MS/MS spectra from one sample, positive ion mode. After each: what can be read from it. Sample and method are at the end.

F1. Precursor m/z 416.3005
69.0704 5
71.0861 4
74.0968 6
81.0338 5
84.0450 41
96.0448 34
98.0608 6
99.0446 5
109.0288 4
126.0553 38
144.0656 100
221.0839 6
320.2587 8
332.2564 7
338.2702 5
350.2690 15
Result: Tentative composition C22H42NO6+. Estimated probability 0.66. Eluted at 611 s.
Annotated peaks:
  69.0704 C5H9+
  71.0861 C5H11+
  74.0968 C4H12N+
  81.0338 C5H5O+
  84.0450 C4H6NO+
  96.0448 C5H6NO+
  98.0608 C5H8NO+
  99.0446 C5H7O2+
  109.0288 C6H5O2+
  126.0553 C6H8NO2+
  144.0656 C6H10NO3+
  320.2587 C20H34NO2+ (C2H8O4 lost)
  338.2702 C20H36NO3+ (C2H6O3 lost)
  350.2690 C21H36NO3+ (CH6O3 lost)

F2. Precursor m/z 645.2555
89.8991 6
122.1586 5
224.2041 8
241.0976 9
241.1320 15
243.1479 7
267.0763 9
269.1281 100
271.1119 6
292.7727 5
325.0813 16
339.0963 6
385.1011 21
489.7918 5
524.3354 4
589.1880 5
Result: Ion C34H37N4O9+, likely [M+H]+ of C34H36N4O9; structure open. Eluted at 617 s.

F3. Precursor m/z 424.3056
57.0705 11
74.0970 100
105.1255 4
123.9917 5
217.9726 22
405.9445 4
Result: Tentative composition C24H42NO5+. Estimated probability 0.71. Eluted at 606 s.
Annotated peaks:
  57.0705 C4H9+
  74.0970 C4H12N+

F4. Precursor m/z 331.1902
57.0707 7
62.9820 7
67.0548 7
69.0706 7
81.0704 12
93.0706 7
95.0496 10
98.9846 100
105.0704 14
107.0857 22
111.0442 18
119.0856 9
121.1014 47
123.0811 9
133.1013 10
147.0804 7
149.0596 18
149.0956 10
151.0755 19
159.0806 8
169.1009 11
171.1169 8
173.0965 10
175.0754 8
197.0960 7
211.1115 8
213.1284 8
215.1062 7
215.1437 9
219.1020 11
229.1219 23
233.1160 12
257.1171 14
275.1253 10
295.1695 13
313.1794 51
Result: Composition C20H27O4+; not identified further. Estimated probability 0.99. Eluted at 647 s.
Annotated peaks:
  57.0707 C4H9+
  67.0548 C5H7+
  69.0706 C5H9+
  81.0704 C6H9+
  93.0706 C7H9+
  95.0496 C6H7O+
  105.0704 C8H9+
  107.0857 C8H11+
  111.0442 C6H7O2+
  119.0856 C9H11+
  121.1014 C9H13+
  123.0811 C8H11O+
  133.1013 C10H13+
  147.0804 C10H11O+
  149.0596 C9H9O2+
  149.0956 C10H13O+
  151.0755 C9H11O2+
  159.0806 C11H11O+
  169.1009 C13H13+
  171.1169 C13H15+
  173.0965 C12H13O+
  175.0754 C11H11O2+
  197.0960 C14H13O+
  211.1115 C15H15O+
  213.1284 C15H17O+
  215.1437 C15H19O+
  219.1020 C13H15O3+
  229.1219 C15H17O2+
  257.1171 C16H17O3+ (C4H10O lost)
  295.1695 C20H23O2+ (2 H2O lost)

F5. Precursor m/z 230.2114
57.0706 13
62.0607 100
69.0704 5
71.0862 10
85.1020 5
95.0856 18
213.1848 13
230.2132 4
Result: [M+H]+ of C13H27NO2; a weak lead is N-(2-hydroxyethyl)undecanamide, CCCCCCCCCCC(=O)NCCO or something close to it. Estimated probability 0.51. Eluted at 618 s.
Annotated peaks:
  57.0706 C4H9+
  62.0607 C2H8NO+
  69.0704 C5H9+
  71.0862 C5H11+
  85.1020 C6H13+
  95.0856 C7H11+
  213.1848 C13H25O2+ (NH3 lost)
  230.2132 C13H28NO2+ (precursor)
Candidates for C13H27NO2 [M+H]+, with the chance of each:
  0.51 N-(2-hydroxyethyl)undecanamide, CCCCCCCCCCC(=O)NCCO
  0.04 2-aminoethyl undecanoate, CCCCCCCCCCC(=O)OCCN
  0.45 something else

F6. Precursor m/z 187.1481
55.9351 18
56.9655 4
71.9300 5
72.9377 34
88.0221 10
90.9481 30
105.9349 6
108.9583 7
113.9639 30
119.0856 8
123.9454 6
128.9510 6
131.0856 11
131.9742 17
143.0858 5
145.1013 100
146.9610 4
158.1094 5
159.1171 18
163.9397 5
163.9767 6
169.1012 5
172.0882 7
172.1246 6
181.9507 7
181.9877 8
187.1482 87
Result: Composition C14H19+; not identified further. A better scan would help confirm this. Eluted at 647 s.

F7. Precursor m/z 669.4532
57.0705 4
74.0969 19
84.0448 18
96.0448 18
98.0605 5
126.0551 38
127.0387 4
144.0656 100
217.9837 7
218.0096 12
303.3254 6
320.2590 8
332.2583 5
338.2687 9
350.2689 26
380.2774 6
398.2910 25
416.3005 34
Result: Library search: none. No formula scored well. Low-mass fragments fit 144.0656 C6H10NO3+, 126.0551 C6H8NO2+, 98.0605 C5H8NO+, 96.0448 C5H6NO+, 84.0448 C4H6NO+, 74.0969 C4H12N+. Eluted at 611 s.

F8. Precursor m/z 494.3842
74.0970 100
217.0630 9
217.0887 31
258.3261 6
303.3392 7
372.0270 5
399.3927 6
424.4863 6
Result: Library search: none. Ranked ion formulas (unconfirmed): C29H52NO5+ 0.57. The first would be C29H51NO5 as [M+H]+. Low-mass fragments fit 74.0970 C4H12N+. Eluted at 624 s.

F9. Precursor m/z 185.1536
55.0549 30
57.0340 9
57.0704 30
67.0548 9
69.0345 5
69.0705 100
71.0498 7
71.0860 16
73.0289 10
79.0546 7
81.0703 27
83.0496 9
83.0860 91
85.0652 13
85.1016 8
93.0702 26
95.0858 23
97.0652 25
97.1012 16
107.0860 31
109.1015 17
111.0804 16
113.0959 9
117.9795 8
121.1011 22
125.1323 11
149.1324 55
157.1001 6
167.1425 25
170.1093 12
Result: [M+H]+ of C11H20O2; probably delta-Undecalactone, CCCCCCC1CCCC(=O)O1 or a near isomer. Estimated probability 0.79. Eluted at 604 s.
Annotated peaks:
  55.0549 C4H7+
  57.0340 C3H5O+
  57.0704 C4H9+
  67.0548 C5H7+
  69.0345 C4H5O+
  69.0705 C5H9+
  71.0498 C4H7O+
  71.0860 C5H11+
  73.0289 C3H5O2+
  79.0546 C6H7+
  81.0703 C6H9+
  83.0496 C5H7O+
  83.0860 C6H11+
  85.0652 C5H9O+
  85.1016 C6H13+
  93.0702 C7H9+ (C4H12O2 lost)
  95.0858 C7H11+ (C4H10O2 lost)
  97.0652 C6H9O+ (C5H12O lost)
  97.1012 C7H13+ (C4H8O2 lost)
  107.0860 C8H11+ (C3H10O2 lost)
  109.1015 C8H13+ (C3H8O2 lost)
  111.0804 C7H11O+ (C4H10O lost)
  113.0959 C7H13O+ (C4H8O lost)
  121.1011 C9H13+ (C2H8O2 lost)
  125.1323 C9H17+ (C2H4O2 lost)
  149.1324 C11H17+ (2 H2O lost)
  167.1425 C11H19O+ (H2O lost)
Candidates, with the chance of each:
  0.31 delta-Undecalactone, CCCCCCC1CCCC(=O)O1 as [M+H]+
  0.06 11-hydroxyundecanoic acid, O=C(O)CCCCCCCCCCO as [M+H-H2O]+
  0.04 CCCCCCC1(C)CCC(=O)O1 as [M+H]+
  0.59 something else

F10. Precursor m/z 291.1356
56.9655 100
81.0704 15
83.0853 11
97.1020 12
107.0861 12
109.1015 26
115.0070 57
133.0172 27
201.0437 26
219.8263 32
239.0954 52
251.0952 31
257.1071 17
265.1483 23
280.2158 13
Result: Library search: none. No formula scored well. Low-mass fragments fit 109.1015 C8H13+, 107.0861 C8H11+, 83.0853 C6H11+, 81.0704 C6H9+. Eluted at 626 s.

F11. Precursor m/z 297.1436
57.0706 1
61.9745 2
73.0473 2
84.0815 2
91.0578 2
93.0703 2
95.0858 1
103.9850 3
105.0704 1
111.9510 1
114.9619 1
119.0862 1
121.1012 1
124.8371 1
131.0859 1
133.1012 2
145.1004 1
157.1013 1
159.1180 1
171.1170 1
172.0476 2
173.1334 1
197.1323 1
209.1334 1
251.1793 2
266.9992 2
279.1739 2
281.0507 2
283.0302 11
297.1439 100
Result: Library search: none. No formula scored well. Low-mass fragments fit 171.1170 C13H15+, 157.1013 C12H13+, 133.1012 C10H13+, 131.0859 C10H11+, 121.1012 C9H13+, 119.0862 C9H11+, 105.0704 C8H9+, 95.0858 C7H11+, 93.0703 C7H9+. Eluted at 627 s.

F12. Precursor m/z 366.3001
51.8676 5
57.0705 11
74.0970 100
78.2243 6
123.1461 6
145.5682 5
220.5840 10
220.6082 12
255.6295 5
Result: Ion C22H40NO3+, likely [M+H]+ of C22H39NO3; structure open. Estimated probability 0.71. Eluted at 609 s.
Annotated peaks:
  57.0705 C4H9+
  74.0970 C4H12N+

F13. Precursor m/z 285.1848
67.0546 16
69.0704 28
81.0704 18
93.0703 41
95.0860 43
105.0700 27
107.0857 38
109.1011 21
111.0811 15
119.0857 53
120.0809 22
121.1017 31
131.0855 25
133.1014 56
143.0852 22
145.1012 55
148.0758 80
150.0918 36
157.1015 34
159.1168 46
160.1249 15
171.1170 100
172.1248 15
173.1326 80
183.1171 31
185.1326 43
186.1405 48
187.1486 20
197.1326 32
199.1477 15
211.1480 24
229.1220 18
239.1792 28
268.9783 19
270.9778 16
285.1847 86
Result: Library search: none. No formula scored well. Losses from the precursor: CH2O2 to 239.1792, C4H8 to 229.1220. Low-mass fragments fit 173.1326 C13H17+, 171.1170 C13H15+, 159.1168 C12H15+, 157.1015 C12H13+, 145.1012 C11H13+, 133.1014 C10H13+, 131.0855 C10H11+, 121.1017 C9H13+, 120.0809 C8H10N+, 119.0857 C9H11+, 111.0811 C7H11O+, 109.1011 C8H13+, 107.0857 C8H11+, 105.0700 C8H9+, 95.0860 C7H11+, 93.0703 C7H9+, 81.0704 C6H9+, 69.0704 C5H9+, 67.0546 C5H7+. Eluted at 640 s.

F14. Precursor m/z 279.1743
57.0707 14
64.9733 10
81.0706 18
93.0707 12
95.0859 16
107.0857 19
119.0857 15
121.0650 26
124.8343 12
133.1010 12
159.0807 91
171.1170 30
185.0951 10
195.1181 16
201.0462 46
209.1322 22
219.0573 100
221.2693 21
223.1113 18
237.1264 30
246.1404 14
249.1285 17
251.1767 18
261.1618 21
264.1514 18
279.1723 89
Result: Tentative composition C20H23O+. Estimated probability 0.69. Eluted at 578 s.
Annotated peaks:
  57.0707 C4H9+
  81.0706 C6H9+
  93.0707 C7H9+
  95.0859 C7H11+
  107.0857 C8H11+
  119.0857 C9H11+
  121.0650 C8H9O+
  133.1010 C10H13+
  159.0807 C11H11O+
  171.1170 C13H15+
  195.1181 C15H15+ (C5H8O lost)
  209.1322 C16H17+ (C4H6O lost)
  223.1113 C16H15O+ (C4H8 lost)
  246.1404 C19H18+•
  249.1285 C18H17O+ (C2H6 lost)
  264.1514 C19H20O+•
  279.1723 C20H23O+ (precursor)

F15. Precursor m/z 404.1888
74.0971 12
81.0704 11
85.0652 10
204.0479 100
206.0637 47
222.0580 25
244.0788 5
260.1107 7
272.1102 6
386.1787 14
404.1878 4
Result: Tentative composition C22H30NO4S+. Estimated probability 0.63. Eluted at 629 s.
Annotated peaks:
  74.0971 C4H12N+
  81.0704 C6H9+
  85.0652 C5H9O+
  204.0479 C11H10NOS+
  206.0637 C11H12NOS+
  222.0580 C11H12NO2S+
  244.0788 C14H14NOS+
  260.1107 C15H18NOS+
  272.1102 C16H18NOS+
  386.1787 C22H28NO3S+ (H2O lost)
  404.1878 C22H30NO4S+ (precursor)

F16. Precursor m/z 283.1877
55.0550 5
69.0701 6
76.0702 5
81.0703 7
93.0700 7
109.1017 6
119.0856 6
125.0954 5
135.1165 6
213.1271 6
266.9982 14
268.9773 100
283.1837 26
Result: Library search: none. No formula scored well. Low-mass fragments fit 81.0703 C6H9+, 69.0701 C5H9+. Eluted at 635 s.

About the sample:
Organism or sample type: Synechococcus elongatus PCC 7942
Acquired on: Q Exactive HF
Study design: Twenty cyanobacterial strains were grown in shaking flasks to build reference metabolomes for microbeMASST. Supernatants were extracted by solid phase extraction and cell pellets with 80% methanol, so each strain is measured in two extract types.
Material: culture supernatant
Extract: solid phase extraction
Setting: shaking flask culture
Project: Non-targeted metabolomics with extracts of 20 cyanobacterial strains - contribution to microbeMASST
Keywords: Cyanobacteria, Non-targeted metabolomics
Repository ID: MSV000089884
